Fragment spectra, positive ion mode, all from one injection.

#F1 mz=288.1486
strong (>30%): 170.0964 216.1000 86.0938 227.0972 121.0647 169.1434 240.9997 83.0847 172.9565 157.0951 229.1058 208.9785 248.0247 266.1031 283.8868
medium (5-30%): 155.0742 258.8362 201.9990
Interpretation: Low-mass fragments fit 170.0964 C12H12N+, 83.0847 C6H11+. No formula scored well. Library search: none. Eluted at 2.4 min.

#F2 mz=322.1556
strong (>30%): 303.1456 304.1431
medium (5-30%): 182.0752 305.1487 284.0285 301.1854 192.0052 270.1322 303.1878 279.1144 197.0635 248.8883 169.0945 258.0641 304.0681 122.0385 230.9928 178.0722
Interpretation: Ion formula probably C19H20N3O2+. This scan alone may not settle the call. Eluted at 2.0 min.

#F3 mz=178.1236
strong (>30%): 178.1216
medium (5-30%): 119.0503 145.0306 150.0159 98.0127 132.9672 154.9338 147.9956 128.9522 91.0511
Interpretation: Composition C11H16NO+; not identified further. This scan alone may not settle the call. Eluted at 2.0 min.

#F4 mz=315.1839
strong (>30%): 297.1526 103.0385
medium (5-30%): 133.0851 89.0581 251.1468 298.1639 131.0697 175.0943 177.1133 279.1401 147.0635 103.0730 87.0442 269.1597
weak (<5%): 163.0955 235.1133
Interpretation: Reads as magnesium adduct ion (MgC15H31O3S+). Estimated probability 0.50. Eluted at 2.2 min.

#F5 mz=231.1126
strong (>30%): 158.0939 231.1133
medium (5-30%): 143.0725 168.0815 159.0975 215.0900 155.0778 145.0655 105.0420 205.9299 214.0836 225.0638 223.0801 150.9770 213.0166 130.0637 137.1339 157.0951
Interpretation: C13H15N2O2+; most likely C13H14N2O2 as [M+H]+. No structure assigned. Much of the strong signal is not assigned to this ion. Eluted at 2.3 min.

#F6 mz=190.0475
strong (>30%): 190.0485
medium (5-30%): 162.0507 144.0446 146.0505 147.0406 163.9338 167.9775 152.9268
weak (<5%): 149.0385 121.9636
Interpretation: Ion formula probably C8H9NNaO3+. This scan alone may not settle the call. Eluted at 2.0 min.

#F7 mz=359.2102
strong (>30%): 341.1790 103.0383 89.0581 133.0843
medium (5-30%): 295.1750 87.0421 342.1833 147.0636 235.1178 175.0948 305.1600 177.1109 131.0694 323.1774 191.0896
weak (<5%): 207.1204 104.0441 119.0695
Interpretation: Reads as magnesium adduct ion (MgC17H35O4S+). Estimated probability 0.81. Eluted at 2.4 min.

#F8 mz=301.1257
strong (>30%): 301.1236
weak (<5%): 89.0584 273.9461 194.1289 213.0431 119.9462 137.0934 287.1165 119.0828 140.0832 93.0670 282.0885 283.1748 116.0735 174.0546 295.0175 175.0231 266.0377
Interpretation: Composition C12H22NaO7+; not identified further. Another ion of the same compound would help confirm this. Eluted at 2.5 min.

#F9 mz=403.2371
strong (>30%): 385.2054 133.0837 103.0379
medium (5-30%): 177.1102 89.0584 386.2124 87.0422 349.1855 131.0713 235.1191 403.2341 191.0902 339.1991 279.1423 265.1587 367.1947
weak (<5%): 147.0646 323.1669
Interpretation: Reads as magnesium adduct ion (MgC14H36N4O6Na+). Estimated probability 0.73. Eluted at 2.5 min.

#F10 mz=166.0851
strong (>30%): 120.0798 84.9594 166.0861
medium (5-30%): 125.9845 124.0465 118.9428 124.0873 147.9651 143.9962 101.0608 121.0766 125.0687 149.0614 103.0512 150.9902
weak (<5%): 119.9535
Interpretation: C9H12NO2+; most likely C9H11NO2 as [M+H]+. No structure assigned. This scan alone may not settle the call. Estimated probability 0.86. Eluted at 0.6 min.
Candidates, with the chance of each: Cinnamic acid, O=C(O)C=Cc1ccccc1 as [M+NH4]+ 17% | Phenylalanine, NC(Cc1ccccc1)C(=O)O as [M+H]+ 3% | not listed 80%
Peak formulas, by exact mass: 120.0798 = C8H10N+ loss of CH2O2 | 166.0861 = C9H12NO2+ precursor

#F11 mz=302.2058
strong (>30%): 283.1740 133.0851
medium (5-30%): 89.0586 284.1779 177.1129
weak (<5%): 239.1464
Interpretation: Reads as magnesium adduct ion (MgC16H31O2Na+). Estimated probability 0.53. Eluted at 2.2 min.

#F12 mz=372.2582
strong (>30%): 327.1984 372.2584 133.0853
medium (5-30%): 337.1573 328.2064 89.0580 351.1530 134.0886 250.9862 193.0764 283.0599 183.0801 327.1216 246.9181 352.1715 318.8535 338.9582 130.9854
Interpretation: Precursor loses C2H7N to 327.1984. No formula scored well. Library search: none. Eluted at 2.4 min.

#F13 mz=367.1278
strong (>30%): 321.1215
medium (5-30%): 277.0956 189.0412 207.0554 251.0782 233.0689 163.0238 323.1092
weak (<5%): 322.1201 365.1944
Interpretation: C18H18F3N2O3+; most likely C18H17F3N2O3 as [M+H]+. No structure assigned. This scan alone may not settle the call. Estimated probability 0.78. Eluted at 2.2 min.
Candidates for C18H17F3N2O3 [M+H]+, with the chance of each: Ridogrel, O=C(O)CCCCON=C(c1cccnc1)c1cccc(C(F)(F)F)c1 25% | not listed 75%
Peak formulas, by exact mass: 189.0412 = C10H7NO3+• | 207.0554 = C10H8FN2O2+ loss of C8H10F2O | 251.0782 = C13H10F3N2+ loss of C5H8O3 | 277.0956 = C15H12F3N2+ loss of C3H6O3 | 321.1215 = C17H16F3N2O+ loss of CH2O2

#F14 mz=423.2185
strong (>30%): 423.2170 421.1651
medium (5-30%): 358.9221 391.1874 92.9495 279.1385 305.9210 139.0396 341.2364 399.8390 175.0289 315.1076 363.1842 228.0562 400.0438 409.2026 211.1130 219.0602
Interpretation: Low-mass fragments fit 139.0396 C7H7O3+. No formula scored well. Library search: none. Eluted at 2.6 min.

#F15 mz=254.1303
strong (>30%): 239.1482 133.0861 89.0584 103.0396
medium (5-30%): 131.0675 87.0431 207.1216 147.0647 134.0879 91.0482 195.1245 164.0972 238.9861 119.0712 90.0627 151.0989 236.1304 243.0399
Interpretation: No formula scored well. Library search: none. Eluted at 1.9 min.

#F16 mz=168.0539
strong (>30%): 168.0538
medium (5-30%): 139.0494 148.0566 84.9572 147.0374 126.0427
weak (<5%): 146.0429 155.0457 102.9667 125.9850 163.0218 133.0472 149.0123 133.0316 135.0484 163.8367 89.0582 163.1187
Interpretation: Precursor loses C2H2O to 126.0427. Low-mass fragments fit 139.0494 C6H7N2O2+. No formula scored well. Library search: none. Eluted at 2.2 min.

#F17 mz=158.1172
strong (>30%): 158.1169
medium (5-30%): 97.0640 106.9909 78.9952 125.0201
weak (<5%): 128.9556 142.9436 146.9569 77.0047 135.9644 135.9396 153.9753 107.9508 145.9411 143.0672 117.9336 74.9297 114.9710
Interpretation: Ion formula probably C8H16NO2+. Eluted at 2.3 min.

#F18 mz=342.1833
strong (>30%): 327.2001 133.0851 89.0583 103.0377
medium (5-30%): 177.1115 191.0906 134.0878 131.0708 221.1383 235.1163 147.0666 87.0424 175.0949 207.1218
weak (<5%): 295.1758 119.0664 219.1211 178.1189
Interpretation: Reads as magnesium adduct ion (MgC18H28N3S+). Estimated probability 0.64. Eluted at 2.4 min.

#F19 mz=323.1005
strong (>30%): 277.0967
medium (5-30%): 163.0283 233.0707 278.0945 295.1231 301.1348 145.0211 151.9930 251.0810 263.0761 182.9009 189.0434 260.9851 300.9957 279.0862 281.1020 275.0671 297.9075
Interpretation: Reads as metal adduct ion. Estimated probability 0.51. Eluted at 1.8 min.

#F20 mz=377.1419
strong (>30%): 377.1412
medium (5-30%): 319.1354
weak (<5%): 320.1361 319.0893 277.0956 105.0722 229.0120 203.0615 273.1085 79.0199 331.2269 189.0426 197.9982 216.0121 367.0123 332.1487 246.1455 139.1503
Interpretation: Ion formula probably C14H26NaO10+. This scan alone may not settle the call. Estimated probability 0.90. Eluted at 2.4 min.
Peak formulas, by exact mass: 319.1354 = C12H24NaO8+ loss of C2H2O2 | 377.1412 = C14H26NaO10+ precursor

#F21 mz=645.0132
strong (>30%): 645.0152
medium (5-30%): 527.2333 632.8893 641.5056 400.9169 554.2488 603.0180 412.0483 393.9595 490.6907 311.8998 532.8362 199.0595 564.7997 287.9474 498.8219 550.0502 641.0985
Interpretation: Reads as inorganic or metal-containing ion. Estimated probability 0.65. Eluted at 1.3 min.

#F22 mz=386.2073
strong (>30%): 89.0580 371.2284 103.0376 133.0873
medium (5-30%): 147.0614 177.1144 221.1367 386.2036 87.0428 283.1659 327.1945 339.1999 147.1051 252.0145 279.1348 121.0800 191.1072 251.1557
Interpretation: Ion formula probably C21H28N3O4+. Estimated probability 0.57. Eluted at 2.6 min.
Peak formulas, by exact mass: 191.1072 = C12H15O2+ loss of C9H13N3O2 | 279.1348 = C14H19N2O4+ loss of C7H9N | 283.1659 = C14H23N2O4+ loss of C7H5N | 386.2036 = C21H28N3O4+ precursor

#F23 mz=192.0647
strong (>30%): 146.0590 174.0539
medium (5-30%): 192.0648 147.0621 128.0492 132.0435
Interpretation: [M+H]+ of C10H9NO3, probably (2-oxo-2,3-dihydro-1H-indol-3-yl)acetic acid, O=C(O)CC1C(O)=Nc2ccccc21. Likely class: Indoles and derivatives. Estimated probability 0.78. Eluted at 2.5 min.
Candidates for C10H9NO3 [M+H]+, with the chance of each: (2-oxo-2,3-dihydro-1H-indol-3-yl)acetic acid, O=C(O)CC1C(O)=Nc2ccccc21 78% | 4-hydroxy-1,2-dihydroquinoline-2-carboxylic acid, O=C(O)C1C=C(O)c2ccccc2N1 3% | not listed 19%
Peak formulas, by exact mass: 128.0492 = C9H6N+ loss of CH2O2 + H2O | 132.0435 = C8H6NO+ loss of C2H4O2 | 146.0590 = C9H8NO+ loss of CH2O2 | 174.0539 = C10H8NO2+ loss of H2O | 192.0648 = C10H10NO3+ precursor

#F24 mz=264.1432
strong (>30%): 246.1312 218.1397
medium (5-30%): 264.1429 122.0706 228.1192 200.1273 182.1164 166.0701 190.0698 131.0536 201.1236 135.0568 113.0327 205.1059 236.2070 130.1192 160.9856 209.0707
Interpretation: Composition C11H22NO6+; not identified further. This scan alone may not settle the call. Eluted at 0.5 min.

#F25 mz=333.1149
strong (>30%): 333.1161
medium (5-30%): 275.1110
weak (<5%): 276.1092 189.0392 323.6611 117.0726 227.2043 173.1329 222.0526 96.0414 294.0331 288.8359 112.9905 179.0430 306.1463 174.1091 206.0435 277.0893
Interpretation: Ion formula probably C12H22NaO9+. This scan alone may not settle the call. Estimated probability 0.87. Eluted at 2.2 min.
Peak formulas, by exact mass: 189.0392 = C7H9O6+ loss of C5H13NaO3 | 277.0893 = C9H18NaO8+ loss of C3H4O | 333.1161 = C12H22NaO9+ precursor

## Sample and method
Organism or sample type: Homo sapiens
Mass spectrometer: maXis impact HD
Study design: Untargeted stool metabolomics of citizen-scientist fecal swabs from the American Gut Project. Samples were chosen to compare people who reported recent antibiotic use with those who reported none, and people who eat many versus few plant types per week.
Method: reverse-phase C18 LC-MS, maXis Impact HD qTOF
Material: stool (fecal swab)
Extract: 90% ethanol-water
Data set: American Gut Phase 1 - Metabolomics
Accession: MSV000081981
